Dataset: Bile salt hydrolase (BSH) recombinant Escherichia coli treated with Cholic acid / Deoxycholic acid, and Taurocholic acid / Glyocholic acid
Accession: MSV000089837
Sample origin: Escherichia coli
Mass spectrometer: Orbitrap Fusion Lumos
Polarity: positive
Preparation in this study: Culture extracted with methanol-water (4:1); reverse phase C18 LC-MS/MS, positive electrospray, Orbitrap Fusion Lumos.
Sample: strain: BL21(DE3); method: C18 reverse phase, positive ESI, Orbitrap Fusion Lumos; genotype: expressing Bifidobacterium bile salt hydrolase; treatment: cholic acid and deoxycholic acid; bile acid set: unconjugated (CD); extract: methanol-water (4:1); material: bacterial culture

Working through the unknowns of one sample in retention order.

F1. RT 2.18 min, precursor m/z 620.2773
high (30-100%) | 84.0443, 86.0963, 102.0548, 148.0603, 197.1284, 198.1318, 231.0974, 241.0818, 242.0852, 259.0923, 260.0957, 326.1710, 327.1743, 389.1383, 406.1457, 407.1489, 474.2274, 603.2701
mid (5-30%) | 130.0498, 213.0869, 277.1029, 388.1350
Ion C25H42N5O13+, likely [M+H]+ of C25H41N5O13; structure open. Likely class: Polypeptides.
Possible structures for C25H41N5O13 [M+H]+ (probability): CC(C)CC(N)C(=O)NC(C(=O)NC(CCC(=O)O)C(=O)NC(CCC(=O)O)C(=O)NC(CCC(=O)O)C(=O)O)C(C)O (in silico), p=10%; none of these, p=90%
Peak formulas, by exact mass: 84.0443: C4H6NO+; 86.0963: C5H12N+; 102.0548: C4H8NO2+; 130.0498: C5H8NO3+; 197.1284: C10H17N2O2+; 213.0869: C9H13N2O4+; 231.0974: C9H15N2O5+; 241.0818: C10H13N2O5+; 259.0923: C10H15N2O6+; 277.1029: C10H17N2O7+; 326.1710: C15H24N3O5+; 388.1350: C15H22N3O9+; 406.1457: C15H24N3O10+

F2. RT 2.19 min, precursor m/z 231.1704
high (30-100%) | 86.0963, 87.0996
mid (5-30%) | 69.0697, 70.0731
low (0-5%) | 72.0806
Tentatively H-Ile-Val-OH, CCC(C)C(N)C(=O)NC(C(=O)O)C(C)C or a related isomer (C11H22N2O3, [M+H]+). Likely class: Carboxylic acids and derivatives.
Possible structures for C11H22N2O3 [M+H]+ (probability): H-Ile-Val-OH, CCC(C)C(N)C(=O)NC(C(=O)O)C(C)C, p=10%; none of these, p=90%
Peak formulas, by exact mass: 69.0697: C5H9+; 86.0963: C5H12N+

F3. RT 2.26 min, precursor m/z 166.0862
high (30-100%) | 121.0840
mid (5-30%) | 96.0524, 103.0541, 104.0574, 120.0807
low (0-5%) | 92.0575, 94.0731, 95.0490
Composition C9H12NO2+; not identified further. Some main peaks are unassigned, so the spectrum may be mixed.

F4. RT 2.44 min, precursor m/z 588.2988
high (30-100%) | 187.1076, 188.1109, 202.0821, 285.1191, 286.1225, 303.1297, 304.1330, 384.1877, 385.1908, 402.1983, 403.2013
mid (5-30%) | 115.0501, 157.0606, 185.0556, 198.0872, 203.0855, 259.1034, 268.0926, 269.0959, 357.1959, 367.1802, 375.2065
Ion C24H42N7O10+, likely [M+H]+ of C24H41N7O10; structure open.
Peak formulas, by exact mass: 115.0501: C4H7N2O2+; 157.0606: C6H9N2O3+; 185.0556: C7H9N2O4+; 187.1076: C8H15N2O3+; 198.0872: C8H12N3O3+; 202.0821: C7H12N3O4+; 259.1034: C9H15N4O5+; 268.0926: C11H14N3O5+; 285.1191: C11H17N4O5+; 286.1225: C20H16NO+; 303.1297: C11H19N4O6+; 304.1330: C20H18NO2+; 384.1877: C16H26N5O6+; 402.1983: C16H28N5O7+

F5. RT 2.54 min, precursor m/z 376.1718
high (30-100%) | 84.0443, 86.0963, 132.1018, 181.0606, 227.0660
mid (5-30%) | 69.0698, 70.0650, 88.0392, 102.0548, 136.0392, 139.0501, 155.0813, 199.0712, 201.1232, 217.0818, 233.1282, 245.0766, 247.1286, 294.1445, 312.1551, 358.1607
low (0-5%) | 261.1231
Tentatively Glu-Asp-Ile, CCC(C)C(NC(=O)C(CC(=O)O)NC(=O)C(N)CCC(=O)O)C(=O)O or a related isomer (C15H25N3O8, [M+H]+). Likely class: Polypeptides.
Possible structures for C15H25N3O8 [M+H]+ (probability): Glu-Asp-Ile, CCC(C)C(NC(=O)C(CC(=O)O)NC(=O)C(N)CCC(=O)O)C(=O)O, p=28%; Glu-Asp-Leu, CC(C)CC(NC(=O)C(CC(=O)O)NC(=O)C(N)CCC(=O)O)C(=O)O, p=5%; none of these, p=67%
Peak formulas, by exact mass: 69.0698: C5H9+; 70.0650: C4H8N+; 84.0443: C4H6NO+; 86.0963: C5H12N+; 88.0392: C3H6NO2+; 102.0548: C4H8NO2+; 132.1018: C6H14NO2+; 136.0392: C7H6NO2+; 139.0501: C6H7N2O2+; 155.0813: C7H11N2O2+; 181.0606: C8H9N2O3+; 199.0712: C8H11N2O4+; 201.1232: C9H17N2O3+; 217.0818: C8H13N2O5+; 227.0660: C9H11N2O5+; 233.1282: C13H17N2O2+; 245.0766: C9H13N2O6+; 247.1286: C10H19N2O5+; 261.1231: C14H17N2O3+; 294.1445: C14H20N3O4+; 312.1551: C14H22N3O5+; 358.1607: C15H24N3O7+

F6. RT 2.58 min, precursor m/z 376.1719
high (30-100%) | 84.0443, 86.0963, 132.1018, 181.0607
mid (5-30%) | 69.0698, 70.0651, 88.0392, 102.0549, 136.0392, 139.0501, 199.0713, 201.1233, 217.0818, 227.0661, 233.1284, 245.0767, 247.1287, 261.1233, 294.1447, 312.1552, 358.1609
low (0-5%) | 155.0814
Tentatively Glu-Asp-Ile, CCC(C)C(NC(=O)C(CC(=O)O)NC(=O)C(N)CCC(=O)O)C(=O)O or a related isomer (C15H25N3O8, [M+H]+). Likely class: Polypeptides.
Possible structures for C15H25N3O8 [M+H]+ (probability): Glu-Asp-Ile, CCC(C)C(NC(=O)C(CC(=O)O)NC(=O)C(N)CCC(=O)O)C(=O)O, p=28%; Glu-Asp-Leu, CC(C)CC(NC(=O)C(CC(=O)O)NC(=O)C(N)CCC(=O)O)C(=O)O, p=5%; none of these, p=67%
Peak formulas, by exact mass: 69.0698: C5H9+; 70.0651: C4H8N+; 84.0443: C4H6NO+; 86.0963: C5H12N+; 88.0392: C3H6NO2+; 102.0549: C4H8NO2+; 132.1018: C6H14NO2+; 136.0392: C7H6NO2+; 139.0501: C6H7N2O2+; 155.0814: C7H11N2O2+; 181.0607: C8H9N2O3+; 199.0713: C8H11N2O4+; 201.1233: C9H17N2O3+; 217.0818: C8H13N2O5+; 227.0661: C9H11N2O5+; 233.1284: C13H17N2O2+; 245.0767: C9H13N2O6+; 247.1287: C10H19N2O5+; 261.1233: C14H17N2O3+; 294.1447: C14H20N3O4+; 312.1552: C14H22N3O5+; 358.1609: C15H24N3O7+

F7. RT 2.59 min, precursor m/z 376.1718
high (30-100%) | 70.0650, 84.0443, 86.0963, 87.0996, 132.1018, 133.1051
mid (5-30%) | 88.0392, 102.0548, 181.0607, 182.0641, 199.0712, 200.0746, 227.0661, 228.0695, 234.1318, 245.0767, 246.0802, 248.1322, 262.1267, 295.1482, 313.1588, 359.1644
Tentatively Glu-Asp-Ile, CCC(C)C(NC(=O)C(CC(=O)O)NC(=O)C(N)CCC(=O)O)C(=O)O or a related isomer (C15H25N3O8, [M+H]+). Likely class: Polypeptides.
Possible structures for C15H25N3O8 [M+H]+ (probability): Glu-Asp-Ile, CCC(C)C(NC(=O)C(CC(=O)O)NC(=O)C(N)CCC(=O)O)C(=O)O, p=17%; Glu-Asp-Leu, CC(C)CC(NC(=O)C(CC(=O)O)NC(=O)C(N)CCC(=O)O)C(=O)O, p=3%; none of these, p=80%
Peak formulas, by exact mass: 70.0650: C4H8N+; 84.0443: C4H6NO+; 86.0963: C5H12N+; 88.0392: C3H6NO2+; 102.0548: C4H8NO2+; 132.1018: C6H14NO2+; 181.0607: C8H9N2O3+; 199.0712: C8H11N2O4+; 227.0661: C9H11N2O5+; 245.0767: C9H13N2O6+

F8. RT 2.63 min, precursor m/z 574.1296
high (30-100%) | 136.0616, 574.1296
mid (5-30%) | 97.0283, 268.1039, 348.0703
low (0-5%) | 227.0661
Ion C19H25N7O12P+, likely [M+H]+ of C19H24N7O12P; structure open.
Possible structures for C19H24N7O12P [M+H]+ (probability): Nc1ncnc2c1ncn2C1OC(CO)C(OP(=O)(O)OCC2OC(n3ccc(=O)[nH]c3=O)C(O)C2O)C1O, p=25%; Uridylyladenosine, Nc1ncnc2c1ncn2C1OC(COP(=O)(O)OC2C(CO)OC(n3ccc(=O)[nH]c3=O)C2O)C(O)C1O, p=17%; none of these, p=58%
Peak formulas, by exact mass: 97.0283: C5H5O2+; 136.0616: C5H6N5+; 268.1039: C10H14N5O4+; 574.1296: precursor
